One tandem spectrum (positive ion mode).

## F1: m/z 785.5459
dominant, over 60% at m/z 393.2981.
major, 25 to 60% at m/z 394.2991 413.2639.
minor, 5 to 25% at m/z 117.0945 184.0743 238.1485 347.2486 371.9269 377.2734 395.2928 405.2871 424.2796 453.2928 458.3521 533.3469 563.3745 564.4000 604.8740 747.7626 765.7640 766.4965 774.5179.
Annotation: Tentative composition C42H78N2O9P+. tR 601 s.
Assigned peaks: 564.4000 C29H59NO7P+

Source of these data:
Organism: Cyanobacteria
Mass spectrometer: maXis
Study design: A collection of cyanobacterial samples (plate 31) analysed by LC-MS/MS on a maXis instrument for GNPS molecular networking. Runs are fractions or extracts of different cyanobacterial strains, with no designed comparison between conditions.
Method: maXis instrument
Study: Cyanobacterial collection Plate31
